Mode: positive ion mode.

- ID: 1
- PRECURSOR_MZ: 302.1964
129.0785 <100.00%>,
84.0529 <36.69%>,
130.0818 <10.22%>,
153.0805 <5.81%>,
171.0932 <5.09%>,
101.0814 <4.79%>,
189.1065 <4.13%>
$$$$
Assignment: Tentative composition C15H28NO5+. (p = 0.51). Observed at 87 s.

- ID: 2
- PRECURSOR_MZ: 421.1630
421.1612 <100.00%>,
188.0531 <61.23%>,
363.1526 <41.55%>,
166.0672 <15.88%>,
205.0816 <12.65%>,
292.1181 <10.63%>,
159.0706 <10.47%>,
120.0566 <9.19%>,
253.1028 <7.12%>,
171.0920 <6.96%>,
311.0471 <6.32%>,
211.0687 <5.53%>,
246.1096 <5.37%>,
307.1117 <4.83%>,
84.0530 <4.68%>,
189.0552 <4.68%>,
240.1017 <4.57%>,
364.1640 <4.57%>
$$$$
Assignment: Neutral losses: C5H7NO3 to 292.1181. Small ions: 171.0920 C11H11N2+. Observed at 159 s.

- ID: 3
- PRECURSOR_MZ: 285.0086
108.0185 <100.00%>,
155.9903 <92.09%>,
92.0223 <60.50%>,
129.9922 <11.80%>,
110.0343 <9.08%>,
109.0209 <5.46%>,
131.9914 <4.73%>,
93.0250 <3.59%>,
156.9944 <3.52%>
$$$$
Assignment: Not annotated. Observed at 168 s.

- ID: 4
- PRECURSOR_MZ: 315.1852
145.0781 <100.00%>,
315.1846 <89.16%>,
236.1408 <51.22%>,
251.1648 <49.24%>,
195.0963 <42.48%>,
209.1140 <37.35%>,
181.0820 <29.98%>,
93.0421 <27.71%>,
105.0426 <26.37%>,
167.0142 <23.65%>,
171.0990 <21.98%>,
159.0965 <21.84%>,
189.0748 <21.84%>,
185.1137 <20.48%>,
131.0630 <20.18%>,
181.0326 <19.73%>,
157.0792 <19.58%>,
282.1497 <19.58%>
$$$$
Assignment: Unknown. Observed at 229 s.

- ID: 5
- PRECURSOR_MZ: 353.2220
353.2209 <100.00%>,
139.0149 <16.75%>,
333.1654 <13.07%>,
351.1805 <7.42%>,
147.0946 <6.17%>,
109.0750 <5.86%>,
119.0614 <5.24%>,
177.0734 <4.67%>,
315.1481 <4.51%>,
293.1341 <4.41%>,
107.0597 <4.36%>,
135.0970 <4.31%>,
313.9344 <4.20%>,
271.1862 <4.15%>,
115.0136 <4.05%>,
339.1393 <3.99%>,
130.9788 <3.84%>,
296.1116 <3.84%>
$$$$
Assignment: Tentative composition C20H30N2NaO2+. This scan alone may not settle the call. Observed at 243 s.

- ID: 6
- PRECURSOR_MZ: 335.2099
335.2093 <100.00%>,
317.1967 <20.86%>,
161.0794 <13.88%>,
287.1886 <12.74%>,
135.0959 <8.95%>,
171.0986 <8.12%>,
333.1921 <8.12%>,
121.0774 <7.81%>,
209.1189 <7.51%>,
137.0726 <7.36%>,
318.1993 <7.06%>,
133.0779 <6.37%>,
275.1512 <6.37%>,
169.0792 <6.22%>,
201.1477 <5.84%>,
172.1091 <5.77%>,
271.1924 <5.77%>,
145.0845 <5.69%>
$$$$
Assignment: Tentative composition C20H28N2NaO+. This ion alone may not settle the call. Observed at 246 s.

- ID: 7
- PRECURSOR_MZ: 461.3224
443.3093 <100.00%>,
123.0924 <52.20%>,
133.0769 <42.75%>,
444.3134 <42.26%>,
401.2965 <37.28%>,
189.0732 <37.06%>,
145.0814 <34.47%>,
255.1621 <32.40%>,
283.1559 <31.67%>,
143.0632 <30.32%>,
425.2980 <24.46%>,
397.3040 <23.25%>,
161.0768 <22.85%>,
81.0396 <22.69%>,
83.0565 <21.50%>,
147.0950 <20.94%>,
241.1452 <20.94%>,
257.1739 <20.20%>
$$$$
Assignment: Neutral losses: H2O to 443.3093, CH2O2 + H2O to 397.3040. Small ions: 123.0924 C7H11N2+. Observed at 271 s.

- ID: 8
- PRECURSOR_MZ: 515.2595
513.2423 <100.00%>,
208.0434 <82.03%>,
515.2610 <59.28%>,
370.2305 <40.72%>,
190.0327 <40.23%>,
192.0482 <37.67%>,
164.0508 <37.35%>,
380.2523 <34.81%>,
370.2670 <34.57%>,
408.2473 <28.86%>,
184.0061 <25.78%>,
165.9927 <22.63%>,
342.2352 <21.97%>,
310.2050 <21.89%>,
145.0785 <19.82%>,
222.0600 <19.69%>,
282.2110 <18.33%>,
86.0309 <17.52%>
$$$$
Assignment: Not annotated. Observed at 284 s.

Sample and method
Species named by the depositors: Several mushrooms species
Mass spectrometer: impact HD
Sample metadata: extract: methanol; setting: wild collected, mushroom festival, rural; material: mushroom fruiting body tissue
Title: Mount Pisgah Mushrooms 2019 Samples
Tags: Mushrooms, Mount Pisgah
